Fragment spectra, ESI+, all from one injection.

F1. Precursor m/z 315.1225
[81.071,155] [C6H9+],
[93.070,92] [C7H9+],
[95.086,155] [C7H11+],
[105.034,220] [C7H5O+],
[107.086,110] [C8H11+],
[109.101,98] [C8H13+],
[111.044,116] [C6H7O2+],
[119.086,131] [C9H11+],
[121.101,99] [C9H13+],
[133.101,166],
[145.101,131],
[147.117,85] [C11H15+],
[149.060,999] [C9H9O2+],
[159.117,107],
[171.117,93],
[185.132,100] [C14H17+],
[187.148,128],
[209.133,96] [C16H17+],
[255.138,90],
[255.175,109],
[269.190,133],
[297.185,264]
What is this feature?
[M+H]+ of C18H18O5; probably Diethylene glycol dibenzoate, O=C(OCCOCCOC(=O)c1ccccc1)c1ccccc1 or a near isomer. RT 9.9 min.
Possible structures for C18H18O5 [M+H]+ (probability): Diethylene glycol dibenzoate, O=C(OCCOCCOC(=O)c1ccccc1)c1ccccc1: 29%; none of these: 71%

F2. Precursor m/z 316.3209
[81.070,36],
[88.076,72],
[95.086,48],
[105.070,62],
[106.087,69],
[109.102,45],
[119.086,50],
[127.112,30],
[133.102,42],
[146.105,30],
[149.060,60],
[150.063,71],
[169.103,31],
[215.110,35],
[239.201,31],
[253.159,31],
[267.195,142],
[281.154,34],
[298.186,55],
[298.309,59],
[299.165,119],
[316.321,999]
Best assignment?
The ion is C19H42NO2+. A better scan would help confirm this. RT 9.9 min.

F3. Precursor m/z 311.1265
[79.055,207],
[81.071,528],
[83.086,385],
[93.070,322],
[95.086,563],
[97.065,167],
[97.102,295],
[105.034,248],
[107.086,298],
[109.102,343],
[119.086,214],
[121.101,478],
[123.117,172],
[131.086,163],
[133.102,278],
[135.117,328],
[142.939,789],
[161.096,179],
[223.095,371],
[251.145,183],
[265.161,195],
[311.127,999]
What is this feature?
Small ions: 135.117 C10H15+, 131.086 C10H11+, 123.117 C9H15+, 121.101 C9H13+, 119.086 C9H11+, 109.102 C8H13+, 107.086 C8H11+, 97.102 C7H13+, 97.065 C6H9O+, 95.086 C7H11+, 93.070 C7H9+, 83.086 C6H11+, 81.071 C6H9+, 79.055 C6H7+. RT 9.9 min.

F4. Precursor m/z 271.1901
[81.070,484] [C6H9+],
[95.086,507] [C7H11+],
[105.070,507] [C8H9+],
[109.102,546] [C8H13+],
[133.101,984],
[161.097,441],
[169.101,585] [C13H13+],
[171.117,663],
[173.097,620],
[175.148,559] [C13H19+ (loss of C2H8O4)],
[183.117,592] [C14H15+ (loss of CH12O4)],
[185.133,447] [C14H17+ (loss of CH10O4)],
[187.112,487] [C13H15O+ (loss of C2H12O3)],
[197.133,458],
[211.112,655],
[211.149,883],
[215.107,438],
[225.130,448],
[229.159,867],
[243.175,493],
[253.158,999],
[257.175,670] [C14H25O4+ (loss of CH2)]
What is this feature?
Best ion formula, uncertain: C15H27O4+. RT 10.0 min.

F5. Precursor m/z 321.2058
[81.070,234] [C6H9+],
[89.060,344],
[93.070,234] [C7H9+],
[95.086,247] [C7H11+],
[107.086,277] [C8H11+],
[109.101,254] [C8H13+],
[119.086,296] [C9H11+],
[121.101,488] [C9H13+],
[133.102,347],
[135.117,223] [C10H15+],
[139.075,361] [C8H11O2+],
[145.101,261],
[159.117,254],
[191.143,340] [C13H19O+],
[219.138,664] [C14H19O2+],
[243.175,233] [C17H23O+ (loss of C2H6O3)],
[271.169,249] [C18H23O2+ (loss of CH6O2)],
[275.201,221] [C18H27O2+ (loss of CH2O2)],
[289.180,327] [C18H25O3+ (loss of CH4O)],
[303.195,448] [C19H27O3+ (loss of H2O)],
[303.232,267],
[321.206,999] [C19H29O4+ precursor]
Identity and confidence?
Ion C19H29O4+, likely [M+H]+ of C19H28O4; structure open. RT 10.0 min.

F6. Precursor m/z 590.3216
[79.055,22],
[81.070,34],
[86.097,147] [C5H12N+],
[91.055,26],
[93.070,52] [C7H9+],
[95.050,28],
[95.086,24],
[97.066,42] [C6H9O+],
[104.107,999] [C5H14NO+],
[107.086,31],
[109.065,23],
[119.086,26],
[126.092,20],
[138.092,53] [C8H12NO+],
[146.982,149] [C2H5NaO4P+],
[147.081,18],
[159.117,25],
[407.257,26],
[508.198,19],
[531.248,553] [C27H41NaO7P+ (loss of C3H9N)],
[572.303,26],
[590.315,175]
What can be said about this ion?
Tentatively the lipid LPC 22:6 (C30H50NO7P, [M+Na]+). RT 10.0 min.

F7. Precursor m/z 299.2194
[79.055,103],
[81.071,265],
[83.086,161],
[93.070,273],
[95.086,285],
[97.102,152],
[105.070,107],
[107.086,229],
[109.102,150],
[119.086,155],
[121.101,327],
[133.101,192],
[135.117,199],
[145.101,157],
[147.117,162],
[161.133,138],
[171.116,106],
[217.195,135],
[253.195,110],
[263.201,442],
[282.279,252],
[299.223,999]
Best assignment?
Small ions: 97.102 C7H13+, 95.086 C7H11+, 93.070 C7H9+, 83.086 C6H11+, 81.071 C6H9+, 79.055 C6H7+. RT 10.0 min.

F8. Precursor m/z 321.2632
[89.060,511],
[93.070,186] [C7H9+],
[95.086,271] [C7H11+],
[97.029,210] [C5H5O2+],
[105.070,166] [C8H9+],
[107.086,272] [C8H11+],
[109.065,170] [C7H9O+],
[109.102,212] [C8H13+],
[119.086,301] [C9H11+],
[121.101,251] [C9H13+],
[123.081,166] [C8H11O+],
[133.087,161],
[133.101,242],
[145.101,167],
[147.117,166] [C11H15+],
[159.117,232],
[173.096,168],
[173.133,197] [C13H17+],
[191.143,405],
[219.138,999],
[289.182,232],
[303.198,401]
Annotation?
Ion C17H37O5+, likely [M+H]+ of C17H36O5; structure open. Likely class: Organooxygen compounds. A better scan would help confirm this. RT 10.0 min.
Possible structures for C17H36O5 [M+H]+ (probability): 2-[2-[2-(2-nonoxyethoxy)ethoxy]ethoxy]ethanol, CCCCCCCCCOCCOCCOCCOCCO: 24%; none of these: 76%

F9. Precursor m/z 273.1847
[85.029,304] [C4H5O2+],
[99.008,326],
[119.086,149] [C9H11+],
[121.101,135] [C9H13+],
[133.101,191],
[145.101,123],
[147.117,99] [C11H15+],
[151.075,170] [C9H11O2+],
[157.101,142],
[159.117,132],
[171.117,201],
[173.132,101] [C13H17+],
[185.133,113] [C14H17+ (loss of C4H8O2)],
[187.148,192] [C14H19+ (loss of C4H6O2)],
[189.128,89] [C13H17O+ (loss of C5H8O)],
[189.164,237] [C14H21+ (loss of C4H4O2)],
[213.128,141] [C15H17O+ (loss of C3H8O)],
[213.163,154] [C16H21+ (loss of C2H4O2)],
[215.143,179] [C15H19O+ (loss of C3H6O)],
[231.174,94] [C16H23O+ (loss of C2H2O)],
[255.174,216] [C18H23O+ (loss of H2O)],
[273.185,999] [C18H25O2+ precursor]
Which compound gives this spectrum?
The ion is C18H25O2+. RT 10.1 min.

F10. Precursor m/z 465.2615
[81.070,368] [C6H9+],
[83.086,203] [C6H11+],
[93.071,307] [C7H9+],
[95.086,381] [C7H11+],
[98.985,209] [H4O4P+],
[107.086,283] [C8H11+],
[109.065,176] [C7H9O+],
[109.102,241] [C8H13+],
[119.086,243] [C9H11+],
[121.101,273] [C9H13+],
[123.081,161] [C8H11O+],
[123.117,163] [C9H15+],
[133.101,220],
[135.081,148] [C9H11O+],
[135.117,194] [C10H15+],
[145.102,173],
[155.011,598] [C3H8O5P+],
[157.101,154],
[159.117,144],
[311.258,999],
[429.224,151],
[447.251,293] [C22H40O7P+ (loss of H2O)]
Identity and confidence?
Best ion formula, uncertain: C22H42O8P+. A better scan would help confirm this. RT 10.1 min.

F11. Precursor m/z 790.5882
[87.045,93] [C4H7O2+],
[99.081,68] [C6H11O+],
[101.097,57] [C6H13O+],
[115.076,384] [C6H11O2+],
[117.091,999] [C6H13O2+],
[157.123,63] [C9H17O2+],
[175.133,369] [C9H19O3+],
[184.073,109] [C9H12O4+•],
[233.175,174] [C12H25O4+],
[251.004,49] [C7H7O10+],
[470.516,43]
Annotation?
Likely CC(O)COC(C)COC(C)COC(C)COC(C)COC(C)COC(C)COC(C)COC(C)COC(C)COC(C)COC(C)COC(C)CO (C39H80O14, [M+NH4]+). RT 10.1 min.
Possible structures for C39H80O14 [M+NH4]+ (probability): CC(O)COC(C)COC(C)COC(C)COC(C)COC(C)COC(C)COC(C)COC(C)COC(C)COC(C)COC(C)COC(C)CO: 75%; none of these: 25%

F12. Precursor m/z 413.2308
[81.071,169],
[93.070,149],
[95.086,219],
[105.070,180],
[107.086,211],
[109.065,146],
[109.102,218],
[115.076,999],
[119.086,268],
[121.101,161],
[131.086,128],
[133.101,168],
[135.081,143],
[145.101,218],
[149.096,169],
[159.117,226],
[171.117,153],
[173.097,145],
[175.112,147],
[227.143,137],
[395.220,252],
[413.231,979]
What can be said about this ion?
Tentative formulas, best first: C25H33O5+ (94% of fragment height); C18H38O8P+ (100% of fragment height). If C25H33O5+: assigned ions: 227.143 C16H19O+, 175.112 C12H15O+, 149.096 C10H13O+, 135.081 C9H11O+, 131.086 C10H11+, 121.101 C9H13+, 119.086 C9H11+, 115.076 C6H11O2+, 109.102 C8H13+, 109.065 C7H9O+, 107.086 C8H11+, 105.070 C8H9+, 95.086 C7H11+, 93.070 C7H9+, 81.071 C6H9+. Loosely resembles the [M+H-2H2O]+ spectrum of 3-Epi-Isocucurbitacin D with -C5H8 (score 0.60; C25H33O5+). RT 10.2 min.

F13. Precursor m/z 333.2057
[81.070,378] [C6H9+],
[93.070,287] [C7H9+],
[95.086,359] [C7H11+],
[105.070,315] [C8H9+],
[107.086,367] [C8H11+],
[109.102,297] [C8H13+],
[119.086,329] [C9H11+],
[145.101,390],
[148.022,430],
[171.117,287],
[182.009,871],
[197.133,340] [C15H17+],
[217.078,284],
[223.148,570] [C17H19+],
[224.020,493],
[237.164,458] [C18H21+ (loss of C2H8O4)],
[259.126,351],
[287.201,307] [C19H27O2+ (loss of CH2O2)],
[291.098,999],
[297.185,497] [C20H25O2+ (loss of 2 H2O)],
[315.196,424] [C20H27O3+ (loss of H2O)],
[333.206,983] [C20H29O4+ precursor]
Annotation?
Ion C20H29O4+, likely [M+H]+ of C20H28O4; structure open. RT 10.2 min.
Possible structures for C20H28O4 [M+H]+ (probability): CC(C)(O)c1ccc2c(c1)C(O)CC1C(C)(C(=O)O)CCCC21C: 15%; Spiraminol, C=C1C2CCC3(C4CC5C6(C)CCCC5(C(OC6O)O4)C3C2)C1O: 4%; none of these: 81%

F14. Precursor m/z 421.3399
[81.071,95] [C6H9+],
[95.050,85] [C6H7O+],
[97.065,68] [C6H9O+],
[107.086,127] [C8H11+],
[109.065,80] [C7H9O+],
[109.101,109] [C8H13+],
[119.086,114] [C9H11+],
[121.102,86] [C9H13+],
[123.081,84] [C8H11O+],
[123.117,79] [C9H15+],
[126.053,420] [C4H9NNaO2+],
[133.102,119],
[143.085,84] [C11H11+],
[145.102,96],
[159.117,79],
[171.117,72],
[173.096,74],
[296.294,180],
[318.277,445] [C19H37NNaO+],
[363.334,643] [C21H44N2NaO+ (loss of C2H2O2)],
[389.193,95],
[421.340,999] [C23H46N2NaO3+ precursor]
What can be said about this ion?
Best ion formula, uncertain: C23H46N2NaO3+. RT 10.2 min.
Possible structures for C23H46N2O3 [M+Na]+ (probability): pendecamaine, CCCCCCCCCCCCCCCC(=O)NCCC[N+](C)(C)CC(=O)[O-]: 49%; none of these: 51%

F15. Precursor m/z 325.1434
[81.070,79] [C6H9+],
[93.071,87] [C7H9+],
[95.050,65] [C6H7O+],
[95.086,122] [C7H11+],
[105.070,82] [C8H9+],
[107.086,90] [C8H11+],
[109.101,83] [C8H13+],
[119.086,110] [C9H11+],
[121.102,94] [C9H13+],
[145.101,77],
[159.117,71],
[167.086,345] [C13H11+],
[173.133,68] [C13H17+],
[195.081,371] [C14H11O+],
[195.117,65] [C15H15+],
[209.117,82] [C12H17O3+],
[223.075,922] [C15H11O2+],
[233.060,219],
[251.070,999] [C16H11O3+ (loss of C4H10O)],
[251.144,65] [C18H19O+ (loss of C2H2O3)],
[265.121,95],
[279.101,99]
Annotation?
Ion C20H21O4+, likely [M+H]+ of C20H20O4; structure open. RT 10.2 min.

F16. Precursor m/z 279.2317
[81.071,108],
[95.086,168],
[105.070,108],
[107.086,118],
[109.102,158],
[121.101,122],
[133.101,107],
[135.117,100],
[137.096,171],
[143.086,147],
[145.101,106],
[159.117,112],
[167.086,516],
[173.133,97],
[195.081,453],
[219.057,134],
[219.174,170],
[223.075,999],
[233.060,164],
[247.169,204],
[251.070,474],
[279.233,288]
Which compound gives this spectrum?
The ion is C18H31O2+. A better scan would help confirm this. Much of the strong signal is not assigned to this ion. RT 10.2 min.

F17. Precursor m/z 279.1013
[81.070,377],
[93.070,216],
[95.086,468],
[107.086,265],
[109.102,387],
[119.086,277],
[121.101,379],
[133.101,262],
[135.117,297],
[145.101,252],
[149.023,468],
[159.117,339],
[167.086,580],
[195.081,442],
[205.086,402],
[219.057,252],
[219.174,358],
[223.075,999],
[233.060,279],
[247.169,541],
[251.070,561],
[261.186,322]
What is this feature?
Neutral losses: C2H4 to 251.070, C2H6O to 233.060. Tentative formulas, best first: C18H15O3+ (85% of fragment height). If C18H15O3+: peaks explained: 251.070 C16H11O3+, 233.060 C16H9O2+, 223.075 C15H11O2+, 195.081 C14H11O+, 167.086 C13H11+, 149.023 C8H5O3+, 93.070 C7H9+, 81.070 C6H9+. RT 10.2 min.

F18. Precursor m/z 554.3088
[81.071,115] [C6H9+],
[83.086,88] [C6H11+],
[85.065,31],
[85.102,59] [C6H13+],
[93.070,28],
[95.086,136] [C7H11+],
[97.065,28],
[97.102,43] [C7H13+],
[101.024,100] [C4H5O3+],
[109.102,76] [C8H13+],
[123.117,56] [C9H15+],
[125.096,30],
[133.102,25],
[142.027,315] [C2H9NO4P+],
[157.050,25],
[175.060,153] [C7H11O5+],
[257.248,38],
[282.280,26],
[313.273,329] [C19H37O3+],
[402.110,25],
[413.290,999] [C23H41O6+],
[554.302,79]
Best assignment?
Probably PE 20:1;O2, C25H48NO10P, as [M+H]+. RT 10.3 min.

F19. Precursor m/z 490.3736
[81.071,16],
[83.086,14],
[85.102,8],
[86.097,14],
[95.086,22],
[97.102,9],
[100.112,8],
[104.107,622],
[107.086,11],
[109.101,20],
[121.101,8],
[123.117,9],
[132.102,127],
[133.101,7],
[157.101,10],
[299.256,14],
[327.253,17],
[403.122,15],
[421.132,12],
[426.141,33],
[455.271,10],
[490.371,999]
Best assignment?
Small ions: 132.102 C6H14NO2+, 104.107 C5H14NO+. Possible markers: 104.107 (choline). Tentative formulas, best first: C26H52NO7+ (80% of fragment height). RT 10.3 min.

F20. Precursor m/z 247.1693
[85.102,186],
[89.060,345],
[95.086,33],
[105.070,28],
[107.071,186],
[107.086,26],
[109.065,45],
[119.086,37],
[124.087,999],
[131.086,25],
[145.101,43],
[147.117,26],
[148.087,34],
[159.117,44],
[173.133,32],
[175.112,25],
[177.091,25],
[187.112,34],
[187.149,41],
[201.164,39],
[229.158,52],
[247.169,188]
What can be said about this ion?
The ion is C16H23O2+. RT 10.3 min.

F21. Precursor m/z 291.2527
[81.071,184] [C6H9+],
[85.102,226] [C6H13+],
[89.060,999],
[95.086,426] [C7H11+],
[105.070,208] [C8H9+],
[107.086,304] [C8H11+],
[109.101,384] [C8H13+],
[119.086,264] [C9H11+],
[121.101,235] [C9H13+],
[123.081,192] [C8H11O+],
[133.086,210],
[133.101,274],
[145.102,194],
[147.117,239] [C11H15+],
[149.096,656],
[151.097,315] [C6H15O4+],
[171.117,336],
[173.133,194],
[189.127,285],
[217.123,214],
[231.174,261],
[273.185,771]
Which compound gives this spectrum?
Tentatively 2-[2-(2-decoxyethoxy)ethoxy]ethanol, CCCCCCCCCCOCCOCCOCCO or a related isomer (C16H34O4, [M+H]+). RT 10.4 min.
Possible structures for C16H34O4 [M+H]+ (probability): 2-[2-(2-decoxyethoxy)ethoxy]ethanol, CCCCCCCCCCOCCOCCOCCO: 41%; none of these: 59%

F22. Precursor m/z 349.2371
[81.070,310] [C6H9+],
[93.070,258] [C7H9+],
[95.049,205] [C6H7O+],
[95.086,388] [C7H11+],
[105.070,219] [C8H9+],
[107.086,294] [C8H11+],
[109.065,240] [C7H9O+],
[109.102,419] [C8H13+],
[119.086,282] [C9H11+],
[121.101,339] [C9H13+],
[123.117,218] [C9H15+],
[133.101,418],
[143.086,234] [C11H11+],
[145.101,287],
[147.117,223] [C11H15+],
[157.101,212],
[159.117,226],
[161.097,242] [C11H13O+],
[173.133,244] [C13H17+],
[291.229,999],
[331.227,252] [C21H31O3+ (loss of H2O)],
[349.234,500] [C21H33O4+ precursor]
Best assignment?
The ion is C21H33O4+. RT 10.4 min.

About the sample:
Source given for the study: environmental samples
Acquired on: Q Exactive
Preparation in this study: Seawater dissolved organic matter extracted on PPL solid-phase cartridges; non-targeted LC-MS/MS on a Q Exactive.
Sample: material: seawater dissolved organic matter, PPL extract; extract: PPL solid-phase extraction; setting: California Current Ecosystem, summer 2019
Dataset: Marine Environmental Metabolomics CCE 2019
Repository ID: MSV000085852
